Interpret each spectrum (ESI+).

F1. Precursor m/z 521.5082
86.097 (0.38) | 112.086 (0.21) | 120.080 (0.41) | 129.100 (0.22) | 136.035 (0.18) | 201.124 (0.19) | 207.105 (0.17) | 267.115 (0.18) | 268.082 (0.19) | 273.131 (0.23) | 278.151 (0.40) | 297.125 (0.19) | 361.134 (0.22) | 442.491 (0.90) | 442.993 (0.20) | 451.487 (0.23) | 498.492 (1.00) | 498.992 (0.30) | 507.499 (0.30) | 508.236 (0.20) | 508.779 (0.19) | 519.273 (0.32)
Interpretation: Fragments with one fitting formula: 112.086 C5H10N3+, 86.097 C5H12N+. Formula: undetermined. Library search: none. RT 3.2 min.

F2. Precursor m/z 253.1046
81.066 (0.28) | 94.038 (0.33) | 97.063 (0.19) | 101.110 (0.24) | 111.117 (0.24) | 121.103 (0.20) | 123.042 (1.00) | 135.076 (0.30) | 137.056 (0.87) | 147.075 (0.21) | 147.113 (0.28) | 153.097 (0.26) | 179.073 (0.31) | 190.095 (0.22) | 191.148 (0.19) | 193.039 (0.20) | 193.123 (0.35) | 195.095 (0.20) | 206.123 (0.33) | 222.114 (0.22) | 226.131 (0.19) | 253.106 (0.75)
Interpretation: Ion formula probably C11H18NaO5+. This spectrum alone may not be enough to confirm it. RT 3.2 min.

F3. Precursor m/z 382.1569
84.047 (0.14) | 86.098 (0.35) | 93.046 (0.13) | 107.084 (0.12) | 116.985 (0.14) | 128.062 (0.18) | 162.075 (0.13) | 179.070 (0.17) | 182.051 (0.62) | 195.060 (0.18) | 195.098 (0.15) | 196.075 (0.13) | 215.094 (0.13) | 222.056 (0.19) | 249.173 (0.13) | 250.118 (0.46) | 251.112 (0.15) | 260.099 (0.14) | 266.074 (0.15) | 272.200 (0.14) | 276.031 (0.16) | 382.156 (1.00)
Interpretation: Ion formula probably C16H24N5O4S+. A better scan would help confirm this. RT 3.2 min.
Ranked candidates for C16H23N5O4S [M+H]+: CSc1nc(NCC=C(C)C)c2ncn(C3OC(CO)C(O)C3O)c2n1: 0.24; C=C(C)CCNc1nc(SC)nc2c1ncn2C1OC(CO)C(O)C1O: 0.04; CSc1nc2c(NCC=C(C)C)ncnc2n1C1OC(CO)C(O)C1O: 0.03; other: 0.69

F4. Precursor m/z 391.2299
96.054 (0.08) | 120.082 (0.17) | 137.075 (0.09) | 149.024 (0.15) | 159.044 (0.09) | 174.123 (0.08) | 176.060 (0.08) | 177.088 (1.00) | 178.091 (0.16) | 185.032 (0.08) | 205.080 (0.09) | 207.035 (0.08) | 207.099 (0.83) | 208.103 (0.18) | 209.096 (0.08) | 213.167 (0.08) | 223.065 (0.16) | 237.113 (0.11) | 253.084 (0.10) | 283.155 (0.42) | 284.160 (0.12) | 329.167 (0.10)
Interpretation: Likely Hexa(methoxymethyl)melamine, COCN(COC)c1nc(N(COC)COC)nc(N(COC)COC)n1 (C15H30N6O6, [M+H]+). Class: Organonitrogen compounds. RT 3.2 min.
Ranked candidates for C15H30N6O6 [M+H]+: Hexa(methoxymethyl)melamine, COCN(COC)c1nc(N(COC)COC)nc(N(COC)COC)n1: 0.83; COCN(Cc1nc(N(COC)COC)nc(N(COC)COC)n1)OC: 0.04; COCNC(OC)c1nc(N(COC)COC)nc(N(COC)COC)n1: 0.03; other: 0.10

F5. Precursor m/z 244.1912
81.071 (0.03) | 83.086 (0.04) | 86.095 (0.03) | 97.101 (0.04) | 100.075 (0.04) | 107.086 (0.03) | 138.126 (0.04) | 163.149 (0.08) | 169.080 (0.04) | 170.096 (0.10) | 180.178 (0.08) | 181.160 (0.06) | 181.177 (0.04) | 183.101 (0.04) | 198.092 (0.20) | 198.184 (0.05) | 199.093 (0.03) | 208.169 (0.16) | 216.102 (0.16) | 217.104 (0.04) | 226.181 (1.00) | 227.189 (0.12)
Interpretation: Losses from the precursor: H2O to 226.181, 2 H2O to 208.169. Likely N-Undecanoylglycine, CCCCCCCCCCC(=O)NCC(=O)O or a close isomer (C13H25NO3, [M+H]+). RT 3.2 min.
Ranked candidates for C13H25NO3 [M+H]+: N-Undecanoylglycine, CCCCCCCCCCC(=O)NCC(=O)O: 0.79; other: 0.21

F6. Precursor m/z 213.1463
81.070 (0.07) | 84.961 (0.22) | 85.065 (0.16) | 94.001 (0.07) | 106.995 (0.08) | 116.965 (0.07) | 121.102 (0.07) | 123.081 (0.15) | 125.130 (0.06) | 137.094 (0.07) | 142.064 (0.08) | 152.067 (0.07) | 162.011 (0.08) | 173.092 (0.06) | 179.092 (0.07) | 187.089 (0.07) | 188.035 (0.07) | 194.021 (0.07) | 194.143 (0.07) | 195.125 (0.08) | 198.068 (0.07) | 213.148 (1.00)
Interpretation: Formula: undetermined. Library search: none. RT 3.2 min.

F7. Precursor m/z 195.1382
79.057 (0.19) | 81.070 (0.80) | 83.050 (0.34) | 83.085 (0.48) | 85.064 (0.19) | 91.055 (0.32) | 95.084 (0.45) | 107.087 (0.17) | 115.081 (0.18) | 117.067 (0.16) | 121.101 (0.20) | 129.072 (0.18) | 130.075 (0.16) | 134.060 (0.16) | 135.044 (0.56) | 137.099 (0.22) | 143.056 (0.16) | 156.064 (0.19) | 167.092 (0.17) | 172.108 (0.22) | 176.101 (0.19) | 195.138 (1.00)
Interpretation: Ion formula C12H19O2+; adduct and structure open. Much of the strong signal is not assigned to this ion. RT 3.3 min.

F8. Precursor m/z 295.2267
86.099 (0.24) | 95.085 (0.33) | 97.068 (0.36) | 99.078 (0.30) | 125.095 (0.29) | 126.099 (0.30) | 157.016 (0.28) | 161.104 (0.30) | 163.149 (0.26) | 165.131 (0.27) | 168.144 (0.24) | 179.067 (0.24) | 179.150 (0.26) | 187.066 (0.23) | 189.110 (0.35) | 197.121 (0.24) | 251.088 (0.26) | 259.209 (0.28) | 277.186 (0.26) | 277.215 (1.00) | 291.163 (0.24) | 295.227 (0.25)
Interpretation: Losses from the precursor: H2O to 277.215. Ion formula probably C18H31O3+. Much of the strong signal is not assigned to this ion. RT 3.3 min.

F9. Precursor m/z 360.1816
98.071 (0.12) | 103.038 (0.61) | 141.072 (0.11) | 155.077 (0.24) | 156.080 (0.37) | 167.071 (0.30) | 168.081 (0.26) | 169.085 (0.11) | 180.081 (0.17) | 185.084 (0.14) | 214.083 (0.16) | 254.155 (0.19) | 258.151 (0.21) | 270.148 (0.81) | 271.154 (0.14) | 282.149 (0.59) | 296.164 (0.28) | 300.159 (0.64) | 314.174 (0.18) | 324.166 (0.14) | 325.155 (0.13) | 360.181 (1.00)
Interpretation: Losses from the precursor: C2H4O2 to 300.159, CH2O2 + H2O to 296.164. Likely formula C20H25NO5 ([M+H]+, ion C20H26NO5+). RT 3.3 min.

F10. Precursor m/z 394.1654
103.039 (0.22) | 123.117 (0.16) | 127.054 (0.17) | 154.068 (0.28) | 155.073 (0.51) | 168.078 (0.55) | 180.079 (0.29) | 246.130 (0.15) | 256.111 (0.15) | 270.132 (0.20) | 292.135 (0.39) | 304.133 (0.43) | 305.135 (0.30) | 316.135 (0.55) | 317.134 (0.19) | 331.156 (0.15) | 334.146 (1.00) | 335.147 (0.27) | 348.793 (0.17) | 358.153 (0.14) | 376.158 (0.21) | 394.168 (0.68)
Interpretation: Losses from the precursor: C2H4O2 to 334.146. Ion formula probably C23H24NO5+. RT 3.3 min.

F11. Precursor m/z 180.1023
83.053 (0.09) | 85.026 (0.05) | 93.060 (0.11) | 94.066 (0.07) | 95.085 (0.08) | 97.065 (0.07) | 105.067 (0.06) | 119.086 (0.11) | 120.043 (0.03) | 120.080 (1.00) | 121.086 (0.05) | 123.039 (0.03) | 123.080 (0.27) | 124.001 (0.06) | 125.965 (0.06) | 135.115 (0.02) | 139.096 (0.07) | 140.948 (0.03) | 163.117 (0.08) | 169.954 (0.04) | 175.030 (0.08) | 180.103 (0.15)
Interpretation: Losses from the precursor: C2H4O2 to 120.080. Ion formula C10H14NO2+; adduct and structure open. RT 3.3 min.

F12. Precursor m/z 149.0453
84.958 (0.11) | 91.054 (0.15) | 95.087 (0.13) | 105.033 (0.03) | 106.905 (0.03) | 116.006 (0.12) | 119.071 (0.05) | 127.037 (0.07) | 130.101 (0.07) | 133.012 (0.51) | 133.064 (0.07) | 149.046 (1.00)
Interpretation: Ion formula probably C5H9O5+. A better scan would help confirm this. RT 3.3 min.

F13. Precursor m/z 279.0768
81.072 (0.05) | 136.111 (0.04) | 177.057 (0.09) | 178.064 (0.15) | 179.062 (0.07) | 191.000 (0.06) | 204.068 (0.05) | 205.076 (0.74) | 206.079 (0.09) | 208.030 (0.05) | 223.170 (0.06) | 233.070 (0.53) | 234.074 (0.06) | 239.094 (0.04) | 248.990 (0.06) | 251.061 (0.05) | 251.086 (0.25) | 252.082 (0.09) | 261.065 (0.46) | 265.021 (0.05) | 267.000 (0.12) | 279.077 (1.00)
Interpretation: Losses from the precursor: H2O to 261.065, CH2O2 to 233.070, C2H2O3 to 205.076. Likely formula C16H10N2O3 ([M+H]+, ion C16H11N2O3+). RT 3.4 min.

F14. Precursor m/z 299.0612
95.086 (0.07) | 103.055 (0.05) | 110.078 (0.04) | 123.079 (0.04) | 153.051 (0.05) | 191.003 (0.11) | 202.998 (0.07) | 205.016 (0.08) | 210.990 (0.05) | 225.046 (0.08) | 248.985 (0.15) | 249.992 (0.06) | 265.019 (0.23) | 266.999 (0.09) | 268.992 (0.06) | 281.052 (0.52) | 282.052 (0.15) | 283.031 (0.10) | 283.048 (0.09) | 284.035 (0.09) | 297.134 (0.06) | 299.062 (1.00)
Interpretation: Likely siloxane background ion. RT 3.4 min.

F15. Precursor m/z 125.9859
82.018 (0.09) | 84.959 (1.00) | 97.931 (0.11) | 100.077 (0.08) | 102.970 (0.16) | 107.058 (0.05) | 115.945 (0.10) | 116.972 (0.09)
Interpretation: Probably not a sample metabolite as such: calcium adduct ion, CaC3H4NO2+. RT 3.4 min.

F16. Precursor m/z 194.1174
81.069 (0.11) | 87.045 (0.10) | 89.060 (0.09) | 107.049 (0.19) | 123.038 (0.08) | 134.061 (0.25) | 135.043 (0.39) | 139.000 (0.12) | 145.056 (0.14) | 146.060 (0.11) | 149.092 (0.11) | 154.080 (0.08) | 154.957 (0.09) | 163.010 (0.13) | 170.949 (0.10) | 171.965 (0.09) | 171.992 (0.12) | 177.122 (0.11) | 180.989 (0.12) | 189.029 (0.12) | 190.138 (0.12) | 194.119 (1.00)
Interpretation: Losses from the precursor: C3H9N to 135.043. Likely formula C11H15NO2 ([M+H]+, ion C11H16NO2+). RT 3.5 min.

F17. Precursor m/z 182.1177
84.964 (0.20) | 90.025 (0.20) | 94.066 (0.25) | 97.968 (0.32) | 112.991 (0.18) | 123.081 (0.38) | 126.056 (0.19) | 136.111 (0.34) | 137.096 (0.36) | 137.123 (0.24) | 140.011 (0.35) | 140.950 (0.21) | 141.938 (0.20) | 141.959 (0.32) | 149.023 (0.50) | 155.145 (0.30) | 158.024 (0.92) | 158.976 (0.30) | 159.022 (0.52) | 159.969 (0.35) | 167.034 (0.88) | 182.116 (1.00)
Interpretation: Losses from the precursor: CH3NO to 137.096, CH2O2 to 136.111, C4H8 to 126.056. Fragments with one fitting formula: 126.056 C6H8NO2+, 94.066 C6H8N+. Formula: undetermined. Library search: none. RT 3.5 min.

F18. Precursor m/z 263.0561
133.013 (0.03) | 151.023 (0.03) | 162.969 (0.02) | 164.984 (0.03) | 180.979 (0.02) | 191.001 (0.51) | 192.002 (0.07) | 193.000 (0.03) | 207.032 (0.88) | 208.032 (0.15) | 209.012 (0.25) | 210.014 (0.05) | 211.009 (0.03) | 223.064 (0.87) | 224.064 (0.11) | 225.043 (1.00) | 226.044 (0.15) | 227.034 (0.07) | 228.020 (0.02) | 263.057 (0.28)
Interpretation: Likely siloxane background ion. RT 3.5 min.

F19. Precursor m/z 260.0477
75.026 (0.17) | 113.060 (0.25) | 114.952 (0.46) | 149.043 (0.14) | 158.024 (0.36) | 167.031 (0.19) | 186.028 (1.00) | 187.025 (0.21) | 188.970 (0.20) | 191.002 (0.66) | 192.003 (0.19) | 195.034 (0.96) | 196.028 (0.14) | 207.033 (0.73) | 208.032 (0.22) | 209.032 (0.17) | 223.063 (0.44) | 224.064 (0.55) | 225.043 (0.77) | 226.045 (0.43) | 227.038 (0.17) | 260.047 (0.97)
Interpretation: Likely metal adduct ion. RT 3.6 min.

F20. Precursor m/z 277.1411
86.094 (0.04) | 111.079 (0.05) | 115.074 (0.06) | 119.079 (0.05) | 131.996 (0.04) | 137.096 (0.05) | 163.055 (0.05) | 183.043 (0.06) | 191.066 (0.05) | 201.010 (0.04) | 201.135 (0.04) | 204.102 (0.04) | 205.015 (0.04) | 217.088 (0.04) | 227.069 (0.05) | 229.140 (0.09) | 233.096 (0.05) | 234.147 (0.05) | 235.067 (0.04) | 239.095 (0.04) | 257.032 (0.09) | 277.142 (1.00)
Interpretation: Ion formula probably C14H22NaO4+. This ion alone may not settle the call. RT 3.6 min.

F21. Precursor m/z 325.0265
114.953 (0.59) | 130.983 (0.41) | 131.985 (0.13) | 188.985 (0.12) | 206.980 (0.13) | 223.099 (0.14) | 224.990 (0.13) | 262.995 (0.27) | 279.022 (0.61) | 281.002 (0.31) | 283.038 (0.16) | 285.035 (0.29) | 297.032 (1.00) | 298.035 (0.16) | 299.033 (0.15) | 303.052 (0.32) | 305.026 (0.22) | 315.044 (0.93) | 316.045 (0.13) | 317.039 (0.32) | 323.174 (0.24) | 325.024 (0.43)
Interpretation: Losses from the precursor: CO to 297.032. Formula: undetermined. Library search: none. RT 3.6 min.

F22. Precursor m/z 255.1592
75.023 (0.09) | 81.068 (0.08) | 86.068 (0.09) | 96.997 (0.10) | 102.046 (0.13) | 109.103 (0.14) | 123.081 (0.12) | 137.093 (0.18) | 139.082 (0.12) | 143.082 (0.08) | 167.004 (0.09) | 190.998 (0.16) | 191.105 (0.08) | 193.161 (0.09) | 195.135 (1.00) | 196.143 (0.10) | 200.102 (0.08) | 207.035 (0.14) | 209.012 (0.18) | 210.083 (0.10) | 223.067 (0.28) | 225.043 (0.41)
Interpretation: Ion formula probably C14H23O4+. A better scan would help confirm this. Much of the strong signal is not assigned to this ion. RT 3.6 min.

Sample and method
Organism or sample type: Eggerthella lenta
Mass spectrometer: maXis
Study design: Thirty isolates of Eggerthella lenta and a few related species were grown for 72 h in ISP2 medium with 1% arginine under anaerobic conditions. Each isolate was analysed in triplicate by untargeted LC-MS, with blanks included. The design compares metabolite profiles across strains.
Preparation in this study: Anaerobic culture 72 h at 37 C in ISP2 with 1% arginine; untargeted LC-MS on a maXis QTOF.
Strain: 11C
Time: 72 h
Setting: anaerobic, 37 C
Method: maXis
Medium: ISP2 with 1% arginine
Data set: UCSF E lenta cultures of 30 isolates
